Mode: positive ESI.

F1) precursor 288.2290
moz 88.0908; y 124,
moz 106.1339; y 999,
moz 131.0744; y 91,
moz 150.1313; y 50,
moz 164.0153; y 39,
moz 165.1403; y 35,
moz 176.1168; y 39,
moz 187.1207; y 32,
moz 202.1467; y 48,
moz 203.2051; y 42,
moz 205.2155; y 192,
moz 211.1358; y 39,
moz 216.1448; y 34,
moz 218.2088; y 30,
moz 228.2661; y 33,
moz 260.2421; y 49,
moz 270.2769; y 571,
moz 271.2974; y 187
Tentative composition C17H31NNaO+. This ion alone may not settle the call. Some main peaks are unassigned, so the spectrum may be mixed. Retention 20.4 min.

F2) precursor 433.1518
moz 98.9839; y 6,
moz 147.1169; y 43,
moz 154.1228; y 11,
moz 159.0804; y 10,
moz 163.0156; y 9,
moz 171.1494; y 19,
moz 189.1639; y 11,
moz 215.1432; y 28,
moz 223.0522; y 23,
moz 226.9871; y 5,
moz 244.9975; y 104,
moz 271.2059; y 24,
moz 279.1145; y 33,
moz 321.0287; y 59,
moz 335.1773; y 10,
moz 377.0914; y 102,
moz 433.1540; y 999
Fragments with one fitting formula: 171.1494 C9H19N2O+, 154.1228 C9H16NO+, 147.1169 C11H15+. No formula scored well. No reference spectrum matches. Retention 20.5 min.

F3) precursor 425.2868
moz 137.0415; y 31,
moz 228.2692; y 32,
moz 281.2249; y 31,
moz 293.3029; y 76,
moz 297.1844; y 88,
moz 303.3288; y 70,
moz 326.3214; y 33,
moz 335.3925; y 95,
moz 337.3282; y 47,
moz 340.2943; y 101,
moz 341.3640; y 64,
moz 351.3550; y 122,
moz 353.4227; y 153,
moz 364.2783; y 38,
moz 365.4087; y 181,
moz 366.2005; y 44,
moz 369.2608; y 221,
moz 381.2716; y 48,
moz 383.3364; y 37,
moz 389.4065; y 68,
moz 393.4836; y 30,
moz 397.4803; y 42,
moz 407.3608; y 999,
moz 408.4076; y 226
Tentative composition C22H42NaO6+. This ion alone may not settle the call. Retention 21.9 min.

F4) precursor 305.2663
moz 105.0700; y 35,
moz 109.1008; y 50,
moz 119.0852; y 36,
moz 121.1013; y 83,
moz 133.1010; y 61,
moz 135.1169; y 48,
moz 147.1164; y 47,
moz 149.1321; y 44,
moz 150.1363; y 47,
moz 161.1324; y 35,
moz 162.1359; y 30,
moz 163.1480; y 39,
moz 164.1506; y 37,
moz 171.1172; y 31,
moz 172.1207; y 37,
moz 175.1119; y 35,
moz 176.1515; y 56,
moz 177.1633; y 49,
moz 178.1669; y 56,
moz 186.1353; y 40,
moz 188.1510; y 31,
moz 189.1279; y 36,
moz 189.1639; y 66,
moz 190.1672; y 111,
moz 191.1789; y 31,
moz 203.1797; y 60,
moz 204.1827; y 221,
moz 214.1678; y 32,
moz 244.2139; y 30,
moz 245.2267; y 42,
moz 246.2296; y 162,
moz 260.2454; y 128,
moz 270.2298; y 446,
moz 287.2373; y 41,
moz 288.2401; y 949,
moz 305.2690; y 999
The ion is C20H34NO+. What was isolated is the M+1 isotope of that ion. Retention 21.9 min.

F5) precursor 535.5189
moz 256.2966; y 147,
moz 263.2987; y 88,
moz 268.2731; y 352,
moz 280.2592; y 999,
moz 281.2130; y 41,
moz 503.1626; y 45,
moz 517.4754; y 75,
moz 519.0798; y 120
Tentative composition C34H67N2O2+. This ion alone may not settle the call. Some main peaks are unassigned, so the spectrum may be mixed. Retention 23.2 min.

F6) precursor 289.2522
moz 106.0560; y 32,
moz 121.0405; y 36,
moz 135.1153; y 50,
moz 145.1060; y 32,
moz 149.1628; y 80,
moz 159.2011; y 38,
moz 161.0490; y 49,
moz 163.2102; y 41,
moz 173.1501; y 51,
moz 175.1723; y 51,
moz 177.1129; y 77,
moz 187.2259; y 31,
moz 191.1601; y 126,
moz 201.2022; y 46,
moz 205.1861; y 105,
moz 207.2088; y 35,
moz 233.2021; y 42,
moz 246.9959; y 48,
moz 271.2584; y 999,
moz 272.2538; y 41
The ion is C20H33O+. A better scan would help confirm this. Some main peaks are unassigned, so the spectrum may be mixed. Retention 24.3 min.

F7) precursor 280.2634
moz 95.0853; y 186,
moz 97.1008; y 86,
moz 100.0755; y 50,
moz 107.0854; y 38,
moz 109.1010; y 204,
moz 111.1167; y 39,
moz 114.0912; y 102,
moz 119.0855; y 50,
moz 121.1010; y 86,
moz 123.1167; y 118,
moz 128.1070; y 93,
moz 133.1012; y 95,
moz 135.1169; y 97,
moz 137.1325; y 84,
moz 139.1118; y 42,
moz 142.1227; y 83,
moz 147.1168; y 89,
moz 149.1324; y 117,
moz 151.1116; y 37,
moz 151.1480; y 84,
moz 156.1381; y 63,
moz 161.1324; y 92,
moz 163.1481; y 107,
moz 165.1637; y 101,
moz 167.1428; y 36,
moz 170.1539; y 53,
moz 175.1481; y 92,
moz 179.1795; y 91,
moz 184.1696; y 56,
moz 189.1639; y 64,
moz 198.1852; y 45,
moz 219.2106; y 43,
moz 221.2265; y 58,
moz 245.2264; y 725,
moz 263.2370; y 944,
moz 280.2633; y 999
C18H34NO+; most likely C18H33NO as [M+H]+. No structure assigned. (p = 0.88). Retention 25.7 min.
Annotated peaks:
  m/z 95.0853 C7H11+
  m/z 97.1008 C7H13+
  m/z 100.0755 C5H10NO+
  m/z 107.0854 C8H11+
  m/z 109.1010 C8H13+
  m/z 111.1167 C8H15+
  m/z 114.0912 C6H12NO+
  m/z 119.0855 C9H11+
  m/z 121.1010 C9H13+
  m/z 123.1167 C9H15+
  m/z 128.1070 C7H14NO+
  m/z 133.1012 C10H13+
  m/z 135.1169 C10H15+
  m/z 137.1325 C10H17+
  m/z 139.1118 C9H15O+
  m/z 142.1227 C8H16NO+
  m/z 147.1168 C11H15+
  m/z 149.1324 C11H17+
  m/z 151.1480 C11H19+
  m/z 156.1381 C9H18NO+
  m/z 163.1481 C12H19+
  m/z 165.1637 C12H21+
  m/z 170.1539 C10H20NO+
  m/z 179.1795 C13H23+
  m/z 184.1696 C11H22NO+ (loss of C7H12)
  m/z 198.1852 C12H24NO+ (loss of C6H10)
  m/z 219.2106 C16H27+ (loss of C2H7NO)
  m/z 221.2265 C16H29+ (loss of C2H5NO)
  m/z 245.2264 C18H29+ (loss of H2O + NH3)
  m/z 263.2370 C18H31O+ (loss of NH3)
  m/z 280.2633 precursor

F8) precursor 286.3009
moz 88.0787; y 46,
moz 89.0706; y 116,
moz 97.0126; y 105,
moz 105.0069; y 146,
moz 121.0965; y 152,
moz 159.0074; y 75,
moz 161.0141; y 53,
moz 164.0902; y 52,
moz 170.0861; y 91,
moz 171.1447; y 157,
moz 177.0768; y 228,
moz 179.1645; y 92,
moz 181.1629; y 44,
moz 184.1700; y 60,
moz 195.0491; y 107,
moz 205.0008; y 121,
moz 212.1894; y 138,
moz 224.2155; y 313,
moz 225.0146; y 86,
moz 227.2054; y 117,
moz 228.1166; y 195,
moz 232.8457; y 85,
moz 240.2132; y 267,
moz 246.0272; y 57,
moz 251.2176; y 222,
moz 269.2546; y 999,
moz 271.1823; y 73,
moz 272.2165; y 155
No formula scored well. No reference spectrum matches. Retention 28.6 min.

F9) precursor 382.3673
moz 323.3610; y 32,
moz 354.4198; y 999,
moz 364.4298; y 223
Tentative composition C24H48NO2+. Some main peaks are unassigned, so the spectrum may be mixed. Retention 28.6 min.

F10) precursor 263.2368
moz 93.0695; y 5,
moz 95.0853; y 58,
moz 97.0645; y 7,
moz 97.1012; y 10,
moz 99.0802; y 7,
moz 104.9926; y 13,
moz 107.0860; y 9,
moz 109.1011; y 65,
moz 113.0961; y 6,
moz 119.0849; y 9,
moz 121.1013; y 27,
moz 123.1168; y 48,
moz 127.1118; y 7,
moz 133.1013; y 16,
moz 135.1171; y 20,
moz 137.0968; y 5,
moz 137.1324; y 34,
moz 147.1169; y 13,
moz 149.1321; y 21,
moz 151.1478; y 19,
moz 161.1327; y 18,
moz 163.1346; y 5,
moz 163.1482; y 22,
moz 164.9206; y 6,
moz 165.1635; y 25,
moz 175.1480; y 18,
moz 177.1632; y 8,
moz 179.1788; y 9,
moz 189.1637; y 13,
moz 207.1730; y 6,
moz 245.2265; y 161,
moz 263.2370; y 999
Probably FA 18:2, C18H32O2, as [M+H-H2O]+. (p = 0.71). Retention 28.7 min.
Annotated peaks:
  m/z 95.0853 C7H11+
  m/z 97.0645 C6H9O+
  m/z 97.1012 C7H13+
  m/z 99.0802 C6H11O+
  m/z 107.0860 C8H11+
  m/z 109.1011 C8H13+
  m/z 119.0849 C9H11+
  m/z 121.1013 C9H13+
  m/z 123.1168 C9H15+
  m/z 127.1118 C8H15O+
  m/z 133.1013 C10H13+
  m/z 135.1171 C10H15+
  m/z 137.1324 C10H17+
  m/z 147.1169 C11H15+
  m/z 149.1321 C11H17+
  m/z 151.1478 C11H19+
  m/z 161.1327 C12H17+
  m/z 163.1482 C12H19+
  m/z 165.1635 C12H21+ (loss of C6H10O)
  m/z 175.1480 C13H19+ (loss of C5H12O)
  m/z 177.1632 C13H21+ (loss of C5H10O)
  m/z 179.1788 C13H23+ (loss of C5H8O)
  m/z 189.1637 C14H21+ (loss of C4H10O)
  m/z 245.2265 C18H29+ (loss of H2O)
  m/z 263.2370 precursor

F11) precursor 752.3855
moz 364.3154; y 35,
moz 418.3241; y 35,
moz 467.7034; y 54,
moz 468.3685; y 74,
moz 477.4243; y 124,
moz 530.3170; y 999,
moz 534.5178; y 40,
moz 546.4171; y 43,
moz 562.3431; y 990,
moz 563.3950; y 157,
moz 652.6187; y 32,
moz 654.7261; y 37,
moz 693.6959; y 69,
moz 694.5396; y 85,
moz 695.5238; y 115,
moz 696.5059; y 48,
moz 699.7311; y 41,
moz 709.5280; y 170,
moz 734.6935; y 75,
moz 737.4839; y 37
Ranked ion formulas (unconfirmed): C38H58NO14+ 0.25. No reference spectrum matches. Retention 30.5 min.

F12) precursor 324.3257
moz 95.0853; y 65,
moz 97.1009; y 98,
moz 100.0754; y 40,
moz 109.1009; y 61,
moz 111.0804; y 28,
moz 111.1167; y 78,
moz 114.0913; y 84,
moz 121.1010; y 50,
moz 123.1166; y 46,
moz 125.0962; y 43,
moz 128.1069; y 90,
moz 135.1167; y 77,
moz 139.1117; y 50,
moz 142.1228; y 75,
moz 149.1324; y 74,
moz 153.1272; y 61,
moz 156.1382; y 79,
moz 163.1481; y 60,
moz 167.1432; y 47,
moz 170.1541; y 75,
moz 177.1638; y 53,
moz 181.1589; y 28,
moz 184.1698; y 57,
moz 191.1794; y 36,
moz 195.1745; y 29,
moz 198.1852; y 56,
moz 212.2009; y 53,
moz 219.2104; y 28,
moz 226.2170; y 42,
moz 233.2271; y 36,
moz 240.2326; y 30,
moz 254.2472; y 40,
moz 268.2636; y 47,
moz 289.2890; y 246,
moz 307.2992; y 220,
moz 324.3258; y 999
C21H42NO+; most likely C21H41NO as [M+H]+. No structure assigned. (p = 0.94). Retention 32.1 min.
Annotated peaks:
  m/z 95.0853 C7H11+
  m/z 97.1009 C7H13+
  m/z 100.0754 C5H10NO+
  m/z 109.1009 C8H13+
  m/z 111.0804 C7H11O+
  m/z 111.1167 C8H15+
  m/z 114.0913 C6H12NO+
  m/z 121.1010 C9H13+
  m/z 123.1166 C9H15+
  m/z 125.0962 C8H13O+
  m/z 128.1069 C7H14NO+
  m/z 135.1167 C10H15+
  m/z 139.1117 C9H15O+
  m/z 142.1228 C8H16NO+
  m/z 149.1324 C11H17+
  m/z 153.1272 C10H17O+
  m/z 156.1382 C9H18NO+
  m/z 163.1481 C12H19+
  m/z 167.1432 C11H19O+
  m/z 170.1541 C10H20NO+
  m/z 177.1638 C13H21+
  m/z 181.1589 C12H21O+
  m/z 184.1698 C11H22NO+
  m/z 195.1745 C13H23O+
  m/z 198.1852 C12H24NO+
  m/z 212.2009 C13H26NO+
  m/z 226.2170 C14H28NO+ (loss of C7H14)
  m/z 240.2326 C15H30NO+ (loss of C6H12)
  m/z 254.2472 C16H32NO+ (loss of C5H10)
  m/z 268.2636 C17H34NO+ (loss of C4H8)
  m/z 289.2890 C21H37+ (loss of H2O + NH3)
  m/z 307.2992 C21H39O+ (loss of NH3)
  m/z 324.3258 precursor

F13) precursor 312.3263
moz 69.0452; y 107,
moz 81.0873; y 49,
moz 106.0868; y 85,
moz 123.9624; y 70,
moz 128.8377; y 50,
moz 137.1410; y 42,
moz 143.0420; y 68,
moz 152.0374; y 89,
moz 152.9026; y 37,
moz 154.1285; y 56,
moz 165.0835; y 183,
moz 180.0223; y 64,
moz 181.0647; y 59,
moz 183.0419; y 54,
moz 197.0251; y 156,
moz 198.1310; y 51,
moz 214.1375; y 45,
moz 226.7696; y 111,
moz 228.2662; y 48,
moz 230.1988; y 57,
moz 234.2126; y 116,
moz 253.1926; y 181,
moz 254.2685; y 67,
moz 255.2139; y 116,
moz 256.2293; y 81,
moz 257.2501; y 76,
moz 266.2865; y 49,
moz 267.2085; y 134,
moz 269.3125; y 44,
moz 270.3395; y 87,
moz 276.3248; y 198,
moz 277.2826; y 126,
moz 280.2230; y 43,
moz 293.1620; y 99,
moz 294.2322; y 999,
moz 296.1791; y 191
Tentative composition C20H42NO+. A better scan would help confirm this. Some main peaks are unassigned, so the spectrum may be mixed. Retention 34.4 min.

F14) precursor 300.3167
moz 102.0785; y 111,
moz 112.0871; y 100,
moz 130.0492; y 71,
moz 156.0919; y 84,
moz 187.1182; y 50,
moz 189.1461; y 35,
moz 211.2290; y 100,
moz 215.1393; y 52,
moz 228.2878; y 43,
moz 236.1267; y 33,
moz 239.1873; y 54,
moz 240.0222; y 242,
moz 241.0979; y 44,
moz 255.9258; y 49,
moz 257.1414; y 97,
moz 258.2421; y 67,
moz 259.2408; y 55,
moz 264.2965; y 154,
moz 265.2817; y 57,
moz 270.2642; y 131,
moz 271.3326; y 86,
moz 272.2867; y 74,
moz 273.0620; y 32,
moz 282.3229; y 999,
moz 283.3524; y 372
Losses from the precursor: 2 H2O to 264.2965. No formula scored well. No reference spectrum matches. Retention 34.9 min.

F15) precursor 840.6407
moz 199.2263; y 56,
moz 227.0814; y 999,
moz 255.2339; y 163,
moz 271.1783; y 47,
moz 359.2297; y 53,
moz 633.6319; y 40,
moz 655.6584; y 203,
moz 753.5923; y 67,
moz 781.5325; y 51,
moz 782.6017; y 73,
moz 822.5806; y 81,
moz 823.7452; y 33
The ion is C44H90NO13+. A better scan would help confirm this. Some main peaks are unassigned, so the spectrum may be mixed. Retention 35.6 min.

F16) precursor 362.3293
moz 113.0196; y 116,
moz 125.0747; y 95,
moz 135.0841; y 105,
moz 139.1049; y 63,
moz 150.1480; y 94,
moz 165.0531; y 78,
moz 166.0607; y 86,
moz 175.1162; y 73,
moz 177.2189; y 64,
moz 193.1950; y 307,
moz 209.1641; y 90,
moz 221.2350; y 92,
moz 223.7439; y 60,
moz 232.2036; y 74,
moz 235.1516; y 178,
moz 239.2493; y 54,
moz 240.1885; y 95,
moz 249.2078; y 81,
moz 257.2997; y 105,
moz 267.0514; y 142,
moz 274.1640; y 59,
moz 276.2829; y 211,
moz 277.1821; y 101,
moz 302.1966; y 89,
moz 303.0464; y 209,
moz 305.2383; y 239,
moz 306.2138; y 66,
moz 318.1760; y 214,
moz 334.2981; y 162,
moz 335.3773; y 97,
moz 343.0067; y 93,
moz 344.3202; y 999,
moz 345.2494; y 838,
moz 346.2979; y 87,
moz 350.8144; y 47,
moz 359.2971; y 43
Losses from the precursor: H2O to 344.3202, C2H4 to 334.2981. No formula scored well. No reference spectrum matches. Retention 37.9 min.

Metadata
Species: Homo sapiens
Instrument: LTQ Orbitrap Velos
This injection: treatment: MERS-CoV expressing RFP infection; material: Calu-3 2B4 cells; time: 12 hours; method: lipidomics, positive mode
Dataset: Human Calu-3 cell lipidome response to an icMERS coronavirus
